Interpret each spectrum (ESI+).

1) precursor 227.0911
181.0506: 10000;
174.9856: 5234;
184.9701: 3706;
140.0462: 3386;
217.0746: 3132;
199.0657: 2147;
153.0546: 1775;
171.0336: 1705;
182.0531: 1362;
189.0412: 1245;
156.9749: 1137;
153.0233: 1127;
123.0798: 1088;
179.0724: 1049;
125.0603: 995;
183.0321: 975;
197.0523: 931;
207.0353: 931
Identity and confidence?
Best ion formula, uncertain: C11H15O5+. Much of the strong signal is not assigned to this ion. Observed at 2.7 min.

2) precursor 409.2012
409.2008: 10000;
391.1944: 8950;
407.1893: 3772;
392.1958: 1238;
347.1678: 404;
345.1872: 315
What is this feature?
Candidate ion formulas, none certain: C17H33N2O7S+ 0.19. Observed at 2.7 min.

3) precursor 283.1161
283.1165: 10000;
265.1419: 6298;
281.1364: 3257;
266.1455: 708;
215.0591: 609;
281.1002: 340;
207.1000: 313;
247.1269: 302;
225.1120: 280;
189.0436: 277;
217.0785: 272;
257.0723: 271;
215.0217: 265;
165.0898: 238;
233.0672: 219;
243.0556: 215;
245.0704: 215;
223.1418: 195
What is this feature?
Best ion formula, uncertain: C12H20NaO6+. Another ion of the same compound would help confirm this. Observed at 2.7 min.

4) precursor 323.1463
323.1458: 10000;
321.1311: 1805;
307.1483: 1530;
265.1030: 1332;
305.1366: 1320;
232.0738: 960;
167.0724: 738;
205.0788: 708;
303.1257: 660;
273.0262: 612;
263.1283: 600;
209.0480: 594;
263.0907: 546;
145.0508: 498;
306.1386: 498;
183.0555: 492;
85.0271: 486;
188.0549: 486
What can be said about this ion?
Best ion formula, uncertain: C16H23N2O3S+. A better scan would help confirm this. Observed at 2.8 min.

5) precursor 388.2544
89.0597: 10000 (C4H9O2+ (piece *CCOCCO));
133.0859: 9937 (C6H13O3+ (piece *CCOCCOCCO));
177.1117: 2905 (C8H17O4+ (piece *CCOCCOCCOCCO));
371.2261: 1644 (C16H35O9+ (loss of NH3));
134.0899: 687;
283.1747: 651 (C12H27O7+ (piece *OCCOCCOCCOCCOCCOCCO));
327.2018: 555 (C14H31O8+ (piece *OCCOCCOCCOCCOCCOCCOCCO));
305.1584: 482;
303.1116: 343;
215.0536: 329;
243.0953: 329;
90.0625: 320
What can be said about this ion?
Likely Octaethylene glycol, OCCOCCOCCOCCOCCOCCOCCOCCO (C16H34O9, [M+NH4]+). (p = 0.87). Observed at 2.8 min.
Candidates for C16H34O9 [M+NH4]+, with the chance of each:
  Octaethylene glycol, OCCOCCOCCOCCOCCOCCOCCOCCO: 0.87
  something else: 0.13

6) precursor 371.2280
89.0593: 10000 (C4H9O2+);
133.0855: 7080 (C6H13O3+);
369.1897: 2874;
181.0496: 1930 (C9H9O4+);
177.1117: 1674 (C8H17O4+);
354.8848: 1655;
320.1028: 1175;
369.1543: 1047;
249.1108: 1010;
237.0318: 974;
283.0848: 846;
205.0929: 803;
215.0602: 706;
285.0923: 688;
241.0756: 670;
233.0682: 663;
175.0748: 657 (C11H11O2+);
289.0576: 645
What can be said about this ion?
Best ion formula, uncertain: C16H35O9+. (p = 0.59). Observed at 2.8 min.

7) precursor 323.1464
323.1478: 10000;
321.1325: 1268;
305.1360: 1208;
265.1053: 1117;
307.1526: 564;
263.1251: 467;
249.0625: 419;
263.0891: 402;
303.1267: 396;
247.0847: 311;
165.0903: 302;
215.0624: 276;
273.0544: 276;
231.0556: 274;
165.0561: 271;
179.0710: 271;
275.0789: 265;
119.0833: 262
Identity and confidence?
Best ion formula, uncertain: C15H24NaO6+. Observed at 2.9 min.

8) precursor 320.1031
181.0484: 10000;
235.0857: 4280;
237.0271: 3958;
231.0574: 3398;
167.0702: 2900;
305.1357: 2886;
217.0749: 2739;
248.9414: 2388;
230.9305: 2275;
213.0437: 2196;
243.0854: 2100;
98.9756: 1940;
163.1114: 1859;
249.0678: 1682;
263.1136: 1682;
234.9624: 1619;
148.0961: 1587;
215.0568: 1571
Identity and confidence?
Small ions: 148.0961 C6H14NO3+. Candidate ion formulas, none certain: C9H24NO7P2+ 0.13. Observed at 2.9 min.

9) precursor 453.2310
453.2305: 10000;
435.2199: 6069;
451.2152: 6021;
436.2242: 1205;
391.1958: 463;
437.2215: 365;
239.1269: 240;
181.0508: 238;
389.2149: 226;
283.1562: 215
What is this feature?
Neutral losses: H2O to 435.2199. Candidate ion formulas, none certain: C24H37O6S+ 0.27; C25H30FN4O3+ 0.18. Observed at 2.9 min.

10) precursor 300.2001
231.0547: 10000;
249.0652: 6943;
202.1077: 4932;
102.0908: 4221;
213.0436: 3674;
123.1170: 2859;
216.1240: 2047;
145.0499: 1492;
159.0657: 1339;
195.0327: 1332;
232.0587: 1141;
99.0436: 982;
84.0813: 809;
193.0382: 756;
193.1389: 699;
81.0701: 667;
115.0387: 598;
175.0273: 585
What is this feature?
Best ion formula, uncertain: C12H30NO7+. This spectrum alone may not be enough to confirm it. Much of the strong signal is not assigned to this ion. Observed at 2.9 min.

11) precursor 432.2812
133.0858: 10000 (C6H13O3+ (piece *CCOCCOCCO));
89.0593: 8110 (C4H9O2+ (piece *CCOCCO));
177.1126: 3711 (C8H17O4+ (piece *CCOCCOCCOCCO));
249.0648: 2607;
231.0544: 1902;
355.1340: 1493;
415.2548: 976 (C18H39O10+ (loss of NH3));
371.1539: 733;
134.0891: 651;
275.0816: 610;
277.1027: 558;
235.0786: 531;
233.0889: 493;
213.0446: 490;
87.0431: 479 (C4H7O2+);
221.1397: 464 (C10H21O5+ (piece *CCOCCOCCOCCOCCO));
329.1530: 433;
305.0907: 430
Annotation?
Likely Nonaethylene glycol, OCCOCCOCCOCCOCCOCCOCCOCCOCCO (C18H38O10, [M+NH4]+). (p = 0.85). Observed at 3.0 min.
Candidates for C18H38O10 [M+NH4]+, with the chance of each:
  Nonaethylene glycol, OCCOCCOCCOCCOCCOCCOCCOCCOCCO: 0.85
  something else: 0.15

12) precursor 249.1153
159.0809: 10000 (C11H11O+ (loss of C3H6O3));
249.1144: 8457 (precursor);
207.0563: 7246;
129.0702: 6509 (C10H9+);
161.0637: 5371;
141.0700: 5083 (C11H9+);
157.0652: 4709 (C11H9O+ (loss of C3H8O3));
204.0778: 4395;
144.0576: 4375;
203.0708: 4285 (C12H11O3+ (loss of C2H6O));
163.0287: 4158;
181.0393: 4141;
170.0724: 3994;
187.0757: 3977 (C12H11O2+ (loss of C2H6O2));
142.0789: 3704;
227.1052: 3525;
171.0807: 3359 (C12H11O+ (loss of C2H6O3));
233.0718: 3142
What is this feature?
Ion formula C14H17O4+; adduct and structure open. A better scan would help confirm this. (p = 0.98). Observed at 3.1 min.

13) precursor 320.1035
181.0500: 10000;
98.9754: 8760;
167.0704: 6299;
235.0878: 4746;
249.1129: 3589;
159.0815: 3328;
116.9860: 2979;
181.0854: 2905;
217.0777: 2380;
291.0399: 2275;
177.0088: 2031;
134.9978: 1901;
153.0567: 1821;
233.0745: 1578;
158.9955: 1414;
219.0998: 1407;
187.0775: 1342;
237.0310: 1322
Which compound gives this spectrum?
Candidate ion formulas, none certain: C9H24NO7P2+ 0.14. Observed at 3.1 min.

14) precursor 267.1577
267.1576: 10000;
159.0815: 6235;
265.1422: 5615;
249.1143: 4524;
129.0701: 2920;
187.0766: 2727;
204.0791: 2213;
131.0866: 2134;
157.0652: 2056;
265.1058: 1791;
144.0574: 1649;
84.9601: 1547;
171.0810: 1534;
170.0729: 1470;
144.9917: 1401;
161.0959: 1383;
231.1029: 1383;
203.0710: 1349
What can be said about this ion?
Ion formula C13H24NaO4+; adduct and structure open. A better scan would help confirm this. Observed at 3.1 min.

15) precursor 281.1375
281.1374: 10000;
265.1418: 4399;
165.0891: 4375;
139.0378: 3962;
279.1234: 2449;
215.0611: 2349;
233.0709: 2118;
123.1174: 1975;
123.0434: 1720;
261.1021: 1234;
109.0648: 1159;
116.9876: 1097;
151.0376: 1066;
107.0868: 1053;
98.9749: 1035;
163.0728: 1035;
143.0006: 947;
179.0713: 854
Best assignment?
Small ions: 107.0868 C8H11+. Observed at 3.2 min.

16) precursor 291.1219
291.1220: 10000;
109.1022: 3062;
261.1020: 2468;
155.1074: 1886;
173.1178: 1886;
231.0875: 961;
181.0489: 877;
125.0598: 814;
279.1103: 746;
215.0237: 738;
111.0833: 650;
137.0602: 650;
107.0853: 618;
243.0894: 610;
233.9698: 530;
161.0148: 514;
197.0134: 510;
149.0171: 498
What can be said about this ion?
Small ions: 109.1022 C8H13+. Observed at 3.2 min.

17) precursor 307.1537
307.1528: 10000 (precursor);
181.0508: 2563 (C9H9O4+);
305.1398: 1598;
249.1107: 1191 (C14H17O4+ (loss of C3H6O));
167.0691: 851 (C9H11O3+);
289.1419: 818 (C17H21O4+ (loss of H2O));
237.0278: 525;
259.0901: 520;
233.0794: 514 (C13H13O4+ (loss of C4H10O));
247.0907: 459;
257.0940: 439;
245.0714: 434;
98.9761: 417;
219.0198: 401;
151.0382: 373 (C8H7O3+);
107.0877: 357;
213.0852: 351;
81.0703: 334 (C6H9+)
Best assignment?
Best ion formula, uncertain: C17H23O5+. (p = 0.80). Observed at 3.3 min.

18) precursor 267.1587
267.1584: 10000 (precursor);
249.1479: 1483 (C13H22NaO3+ (loss of H2O));
265.1436: 526;
250.1518: 160;
163.0034: 86;
131.0860: 73 (C10H11+);
159.0847: 59;
144.9946: 57;
151.0719: 50
What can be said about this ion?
[M+Na]+ of C13H24O4; a weak lead is Brassylic acid, O=C(O)CCCCCCCCCCCC(=O)O or something close to it. (p = 0.54). Observed at 3.3 min.
Candidates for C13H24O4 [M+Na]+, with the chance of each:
  Brassylic acid, O=C(O)CCCCCCCCCCCC(=O)O: 0.35
  7-Megastigmene-3,5,6,9-tetraol, CC(O)C=CC1(O)C(C)(C)CC(O)CC1(C)O: 0.03
  something else: 0.62

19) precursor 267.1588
267.1590: 10000 (precursor);
249.1480: 1613 (C13H22NaO3+ (loss of H2O));
265.1430: 323;
250.1516: 174;
144.9930: 69;
163.0040: 54
What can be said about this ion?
[M+Na]+ of C13H24O4; a weak lead is Brassylic acid, O=C(O)CCCCCCCCCCCC(=O)O or something close to it. (p = 0.54). Observed at 3.3 min.
Candidates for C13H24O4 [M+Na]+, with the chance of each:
  Brassylic acid, O=C(O)CCCCCCCCCCCC(=O)O: 0.35
  7-Megastigmene-3,5,6,9-tetraol, CC(O)C=CC1(O)C(C)(C)CC(O)CC1(C)O: 0.03
  something else: 0.62

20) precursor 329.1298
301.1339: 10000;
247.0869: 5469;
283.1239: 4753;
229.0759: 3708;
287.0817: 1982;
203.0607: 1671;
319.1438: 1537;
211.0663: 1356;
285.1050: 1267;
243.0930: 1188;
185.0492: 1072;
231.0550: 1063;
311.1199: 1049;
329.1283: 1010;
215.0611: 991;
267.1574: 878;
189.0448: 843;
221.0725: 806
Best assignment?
Neutral losses: H2O to 311.1199, CO to 301.1339, C3H6 to 287.0817, CH2O2 to 283.1239. Candidate ion formulas, none certain: C21H17N2O2+ 0.50; C18H18FN2O3+ 0.47. Observed at 3.3 min.

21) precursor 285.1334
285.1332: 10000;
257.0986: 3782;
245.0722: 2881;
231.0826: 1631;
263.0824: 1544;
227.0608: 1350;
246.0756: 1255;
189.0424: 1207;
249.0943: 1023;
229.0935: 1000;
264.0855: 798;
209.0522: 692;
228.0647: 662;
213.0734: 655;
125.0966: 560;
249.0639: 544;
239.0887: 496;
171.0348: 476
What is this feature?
Likely calcium adduct ion: CaC12H25N2OS+. (p = 0.67). Observed at 3.4 min.

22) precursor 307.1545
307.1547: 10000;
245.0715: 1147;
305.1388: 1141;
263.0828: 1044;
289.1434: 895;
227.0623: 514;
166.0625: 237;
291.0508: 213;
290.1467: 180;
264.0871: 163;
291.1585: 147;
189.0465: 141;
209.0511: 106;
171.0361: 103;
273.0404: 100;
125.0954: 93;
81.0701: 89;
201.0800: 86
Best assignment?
Best ion formula, uncertain: C15H24NaO5+. A better scan would help confirm this. Observed at 3.5 min.

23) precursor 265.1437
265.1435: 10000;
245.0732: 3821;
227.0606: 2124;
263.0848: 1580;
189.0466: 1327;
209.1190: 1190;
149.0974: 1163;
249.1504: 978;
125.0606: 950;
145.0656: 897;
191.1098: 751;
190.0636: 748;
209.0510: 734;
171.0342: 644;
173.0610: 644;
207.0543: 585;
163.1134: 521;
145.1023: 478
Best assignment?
Best ion formula, uncertain: C15H21O4+. Observed at 3.5 min.

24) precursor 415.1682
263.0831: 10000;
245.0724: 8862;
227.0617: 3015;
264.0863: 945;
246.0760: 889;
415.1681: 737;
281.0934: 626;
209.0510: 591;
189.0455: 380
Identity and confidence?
Candidate ion formulas, none certain: C22H27N2O4S+ 0.41. Observed at 3.5 min.

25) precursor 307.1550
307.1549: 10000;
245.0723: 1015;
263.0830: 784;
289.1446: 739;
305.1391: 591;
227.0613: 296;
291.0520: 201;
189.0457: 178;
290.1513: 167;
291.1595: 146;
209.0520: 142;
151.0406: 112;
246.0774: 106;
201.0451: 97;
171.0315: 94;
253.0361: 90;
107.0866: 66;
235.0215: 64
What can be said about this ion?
Best ion formula, uncertain: C15H24NaO5+. A better scan would help confirm this. Observed at 3.6 min.

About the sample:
Species: Homo sapiens
MS platform: impact
Sample metadata: method: C18 RP-UHPLC, positive mode, Bruker Maxis Impact
Title: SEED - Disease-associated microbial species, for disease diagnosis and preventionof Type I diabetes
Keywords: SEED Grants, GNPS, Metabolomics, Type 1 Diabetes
